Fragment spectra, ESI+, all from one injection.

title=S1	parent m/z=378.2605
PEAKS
Mz:55.057 int:4
Mz:83.089 int:17
Mz:100.113 int:100 assignment:C6H14N+
Mz:216.956 int:2
Mz:256.968 int:11
Mz:257.969 int:10
Mz:257.987 int:3
Mz:273.995 int:4
Mz:274.972 int:13
Mz:275.973 int:6
Mz:279.094 int:32
Mz:343.262 int:9
Mz:361.212 int:7
Mz:378.263 int:22 assignment:precursor
Result: Tentative composition C20H37NNaO4+. Another ion of the same compound would help confirm this. Estimated probability 0.60. Retention time: 73 s.

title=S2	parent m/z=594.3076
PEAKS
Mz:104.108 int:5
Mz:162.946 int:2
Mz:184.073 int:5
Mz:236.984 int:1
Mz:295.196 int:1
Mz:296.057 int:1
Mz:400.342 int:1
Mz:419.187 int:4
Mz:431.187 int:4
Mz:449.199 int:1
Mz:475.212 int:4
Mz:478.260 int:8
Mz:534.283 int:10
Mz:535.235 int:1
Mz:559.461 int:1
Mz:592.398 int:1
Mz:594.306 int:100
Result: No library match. Ranked ion formulas (unconfirmed): C29H49NNaO8S+ (93% of fragment height). Low-mass fragments fit 104.108 C5H14NO+. Retention time: 107 s.

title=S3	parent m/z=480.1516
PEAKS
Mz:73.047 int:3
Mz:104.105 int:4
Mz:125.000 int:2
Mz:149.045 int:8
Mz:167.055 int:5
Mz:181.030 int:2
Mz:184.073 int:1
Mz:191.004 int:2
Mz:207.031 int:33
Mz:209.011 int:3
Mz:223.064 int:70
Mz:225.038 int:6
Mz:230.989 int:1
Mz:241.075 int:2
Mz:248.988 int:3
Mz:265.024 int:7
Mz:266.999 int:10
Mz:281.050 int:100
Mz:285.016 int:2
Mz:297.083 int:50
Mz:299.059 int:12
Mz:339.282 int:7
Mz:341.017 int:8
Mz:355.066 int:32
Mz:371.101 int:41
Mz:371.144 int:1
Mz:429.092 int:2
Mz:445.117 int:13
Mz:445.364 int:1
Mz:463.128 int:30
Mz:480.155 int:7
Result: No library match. Formula: undetermined. Precursor loses NH3 to 463.128, H2O + NH3 to 445.117. Retention time: 131 s.

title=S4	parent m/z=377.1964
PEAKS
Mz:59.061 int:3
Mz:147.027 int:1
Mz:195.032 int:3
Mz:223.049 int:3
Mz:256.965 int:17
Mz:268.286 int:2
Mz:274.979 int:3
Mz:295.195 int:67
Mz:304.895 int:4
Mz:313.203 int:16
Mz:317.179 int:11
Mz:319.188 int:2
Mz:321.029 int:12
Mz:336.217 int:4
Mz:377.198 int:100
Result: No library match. Ranked ion formulas (unconfirmed): C22H25N4O2+ (50% of fragment height). Low-mass fragments fit 59.061 C2H7N2+. Retention time: 139 s.

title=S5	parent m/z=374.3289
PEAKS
Mz:55.055 int:2
Mz:59.063 int:4
Mz:67.056 int:4
Mz:69.072 int:6
Mz:79.055 int:3
Mz:81.072 int:7
Mz:83.088 int:4
Mz:95.087 int:9
Mz:97.102 int:5 assignment:C7H13+
Mz:109.101 int:2
Mz:116.975 int:3
Mz:121.102 int:12 assignment:C9H13+
Mz:123.114 int:4
Mz:135.118 int:16 assignment:C10H15+
Mz:137.132 int:3
Mz:139.112 int:4
Mz:149.134 int:5
Mz:151.149 int:5 assignment:C11H19+
Mz:153.121 int:6
Mz:163.075 int:2
Mz:163.149 int:4
Mz:165.169 int:3
Mz:167.148 int:3
Mz:181.166 int:2
Mz:205.196 int:3
Mz:247.242 int:43 assignment:C18H31+
Mz:259.233 int:3
Mz:265.251 int:74 assignment:C18H33O+
Mz:272.934 int:2
Mz:281.244 int:2
Mz:283.257 int:11
Mz:326.330 int:4
Mz:339.288 int:100 assignment:C21H39O3+ (H2O + NH3 lost)
Mz:356.313 int:3
Mz:357.128 int:4
Mz:357.301 int:100 assignment:C21H41O4+ (NH3 lost)
Result: Likely the lipid MG 18:1 (C21H40O4, [M+NH4]+). Estimated probability 0.89. Retention time: 183 s.

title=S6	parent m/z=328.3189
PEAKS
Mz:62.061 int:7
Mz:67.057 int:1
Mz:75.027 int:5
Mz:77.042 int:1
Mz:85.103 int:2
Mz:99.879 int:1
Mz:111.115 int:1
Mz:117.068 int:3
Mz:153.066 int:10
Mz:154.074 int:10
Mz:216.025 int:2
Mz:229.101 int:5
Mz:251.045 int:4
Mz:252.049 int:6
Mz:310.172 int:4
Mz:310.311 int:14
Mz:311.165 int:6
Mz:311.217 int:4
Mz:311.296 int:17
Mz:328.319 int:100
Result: Tentatively NAE 18:0, CCCCCCCCCCCCCCCCCC(=O)NCCO or a related isomer (C20H41NO2, [M+H]+). Retention time: 203 s.

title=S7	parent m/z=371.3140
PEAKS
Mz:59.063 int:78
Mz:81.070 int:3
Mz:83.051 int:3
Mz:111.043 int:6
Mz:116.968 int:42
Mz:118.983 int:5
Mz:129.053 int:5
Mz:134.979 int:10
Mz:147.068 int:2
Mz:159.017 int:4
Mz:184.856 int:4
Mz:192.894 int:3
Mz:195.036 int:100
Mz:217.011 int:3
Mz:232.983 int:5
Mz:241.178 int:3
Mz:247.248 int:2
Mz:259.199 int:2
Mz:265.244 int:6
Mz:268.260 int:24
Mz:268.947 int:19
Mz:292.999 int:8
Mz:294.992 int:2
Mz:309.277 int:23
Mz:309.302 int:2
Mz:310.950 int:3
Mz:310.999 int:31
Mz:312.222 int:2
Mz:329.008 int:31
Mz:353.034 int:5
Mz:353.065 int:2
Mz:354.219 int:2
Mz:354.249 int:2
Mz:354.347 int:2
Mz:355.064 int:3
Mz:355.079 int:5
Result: Tentative composition C22H43O4+. This spectrum alone may not be enough to confirm it. Some main peaks are unassigned, so the spectrum may be mixed. Retention time: 217 s.

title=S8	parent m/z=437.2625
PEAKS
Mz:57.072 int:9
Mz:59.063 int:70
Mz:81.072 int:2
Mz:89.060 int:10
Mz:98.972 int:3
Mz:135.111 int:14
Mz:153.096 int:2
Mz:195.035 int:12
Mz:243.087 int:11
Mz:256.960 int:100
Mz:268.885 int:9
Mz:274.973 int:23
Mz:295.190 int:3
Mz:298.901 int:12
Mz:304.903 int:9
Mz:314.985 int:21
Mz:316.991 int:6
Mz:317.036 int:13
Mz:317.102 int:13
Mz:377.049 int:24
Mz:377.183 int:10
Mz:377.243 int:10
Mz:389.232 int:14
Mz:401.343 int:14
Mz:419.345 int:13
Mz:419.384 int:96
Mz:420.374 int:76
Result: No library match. Formula: undetermined. Precursor loses C2H4O2 to 377.243. Low-mass fragments fit 89.060 C4H9O2+. Retention time: 229 s.

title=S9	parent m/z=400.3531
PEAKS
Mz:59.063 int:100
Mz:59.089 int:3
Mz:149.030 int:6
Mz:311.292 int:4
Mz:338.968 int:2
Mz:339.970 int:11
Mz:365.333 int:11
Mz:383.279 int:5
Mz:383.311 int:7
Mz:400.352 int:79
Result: Tentative composition C22H46N3O3+. Another ion of the same compound would help confirm this. Retention time: 252 s.

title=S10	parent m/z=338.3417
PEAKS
Mz:55.058 int:8
Mz:57.073 int:9
Mz:67.056 int:4
Mz:69.072 int:13
Mz:71.088 int:6
Mz:81.072 int:7
Mz:83.087 int:13
Mz:93.071 int:5 assignment:C7H9+
Mz:95.087 int:8
Mz:97.066 int:4
Mz:97.102 int:12
Mz:100.077 int:4 assignment:C5H10NO+
Mz:107.086 int:4 assignment:C8H11+
Mz:109.102 int:6 assignment:C8H13+
Mz:111.117 int:6 assignment:C8H15+
Mz:114.092 int:6 assignment:C6H12NO+
Mz:121.102 int:9 assignment:C9H13+
Mz:123.117 int:5 assignment:C9H15+
Mz:125.096 int:5 assignment:C8H13O+
Mz:128.107 int:5 assignment:C7H14NO+
Mz:135.117 int:13 assignment:C10H15+
Mz:139.111 int:5 assignment:C9H15O+
Mz:142.123 int:4 assignment:C8H16NO+
Mz:149.132 int:10 assignment:C11H17+
Mz:163.148 int:7 assignment:C12H19+
Mz:177.164 int:5 assignment:C13H21+
Mz:212.201 int:4 assignment:C13H26NO+
Mz:226.216 int:4 assignment:C14H28NO+
Mz:240.232 int:5 assignment:C15H30NO+ (C7H14 lost)
Mz:254.247 int:5 assignment:C16H32NO+ (C6H12 lost)
Mz:268.264 int:4 assignment:C17H34NO+ (C5H10 lost)
Mz:282.279 int:4 assignment:C18H36NO+ (C4H8 lost)
Mz:296.332 int:4 assignment:C20H42N+ (C2H2O lost)
Mz:303.305 int:39 assignment:C22H39+ (H2O + NH3 lost)
Mz:321.315 int:57 assignment:C22H41O+ (NH3 lost)
Mz:338.341 int:100 assignment:precursor
Result: Tentatively the lipid FA 22:1 amide (C22H43NO, [M+H]+). Estimated probability 0.51. Retention time: 275 s.

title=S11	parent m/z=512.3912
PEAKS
Mz:59.063 int:7
Mz:89.060 int:10
Mz:109.106 int:6
Mz:125.057 int:5
Mz:133.086 int:15
Mz:137.134 int:6
Mz:141.057 int:6
Mz:177.116 int:12 assignment:C11H15NO+•
Mz:315.302 int:5
Mz:327.204 int:92 assignment:C17H29NO5+•
Mz:333.313 int:5
Mz:335.334 int:10
Mz:351.136 int:5
Mz:373.350 int:12
Mz:375.314 int:7
Mz:375.331 int:28
Mz:379.367 int:6
Mz:381.334 int:41
Mz:389.347 int:8
Mz:390.964 int:7
Mz:390.976 int:6
Mz:391.356 int:21 assignment:C26H47O2+
Mz:391.991 int:7
Mz:399.337 int:10
Mz:407.352 int:39 assignment:C26H47O3+
Mz:417.343 int:10
Mz:419.348 int:100
Mz:421.370 int:6 assignment:C27H49O3+ (C2H5NO3 lost)
Mz:435.345 int:69 assignment:C27H47O4+ (C2H7NO2 lost)
Mz:449.353 int:21 assignment:C27H47NO4+•
Mz:452.972 int:6
Mz:477.362 int:9
Mz:495.305 int:5
Mz:495.354 int:19
Mz:495.380 int:59
Mz:495.409 int:13
Result: Tentative composition C29H54NO6+. Estimated probability 0.69. Retention time: 303 s.

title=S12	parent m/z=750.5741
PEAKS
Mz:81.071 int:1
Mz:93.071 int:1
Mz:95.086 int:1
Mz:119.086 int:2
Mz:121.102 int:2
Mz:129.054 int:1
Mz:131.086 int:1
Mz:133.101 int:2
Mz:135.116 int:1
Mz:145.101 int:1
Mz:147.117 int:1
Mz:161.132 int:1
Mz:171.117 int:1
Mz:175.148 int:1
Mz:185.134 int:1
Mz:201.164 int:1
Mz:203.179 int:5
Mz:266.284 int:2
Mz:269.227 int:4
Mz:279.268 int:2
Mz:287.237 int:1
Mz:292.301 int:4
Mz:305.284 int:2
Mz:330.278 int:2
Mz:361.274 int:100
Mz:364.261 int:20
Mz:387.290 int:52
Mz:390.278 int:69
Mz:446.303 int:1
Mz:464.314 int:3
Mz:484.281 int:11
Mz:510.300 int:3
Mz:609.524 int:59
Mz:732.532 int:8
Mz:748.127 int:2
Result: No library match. Ranked ion formulas (unconfirmed): C44H81NO6P+ (93% of fragment height). Retention time: 410 s.

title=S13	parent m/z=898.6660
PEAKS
Mz:59.063 int:1
Mz:184.075 int:1 assignment:C12H10NO+
Mz:195.036 int:5
Mz:253.089 int:15 assignment:C19H11N+•
Mz:480.356 int:1 assignment:C26H52NNaO3P+
Mz:693.625 int:2
Mz:704.649 int:2
Mz:704.673 int:3
Mz:715.597 int:4
Mz:839.589 int:16 assignment:C49H85NaO7P+ (C3H9N lost)
Mz:840.643 int:6
Mz:840.699 int:1
Mz:898.664 int:100 assignment:precursor
Result: Likely formula C52H94NO7P ([M+Na]+, ion C52H94NNaO7P+). A better scan would help confirm this. Estimated probability 0.70. Retention time: 490 s.

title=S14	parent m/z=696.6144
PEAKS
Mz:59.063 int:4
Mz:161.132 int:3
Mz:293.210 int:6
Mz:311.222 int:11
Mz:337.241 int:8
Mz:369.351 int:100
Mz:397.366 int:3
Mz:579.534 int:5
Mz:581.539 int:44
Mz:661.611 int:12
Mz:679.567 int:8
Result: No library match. Ranked ion formulas (unconfirmed): C42H82NO6+ (79% of fragment height). Assuming C42H82NO6+: fragments: 579.534 C37H71O4+, 369.351 C27H45+, 311.222 C18H31O4+, 293.210 C18H29O3+. Retention time: 562 s.

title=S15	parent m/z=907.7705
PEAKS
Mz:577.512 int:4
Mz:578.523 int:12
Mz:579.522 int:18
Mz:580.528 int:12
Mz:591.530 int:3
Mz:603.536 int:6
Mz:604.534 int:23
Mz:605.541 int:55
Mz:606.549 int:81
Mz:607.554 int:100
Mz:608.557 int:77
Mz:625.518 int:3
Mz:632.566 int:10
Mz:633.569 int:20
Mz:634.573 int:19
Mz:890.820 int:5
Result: The ion is C57H104NaO6+. Another ion of the same compound would help confirm this. Retention time: 649 s.

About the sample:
Sample origin: Homo sapiens
Study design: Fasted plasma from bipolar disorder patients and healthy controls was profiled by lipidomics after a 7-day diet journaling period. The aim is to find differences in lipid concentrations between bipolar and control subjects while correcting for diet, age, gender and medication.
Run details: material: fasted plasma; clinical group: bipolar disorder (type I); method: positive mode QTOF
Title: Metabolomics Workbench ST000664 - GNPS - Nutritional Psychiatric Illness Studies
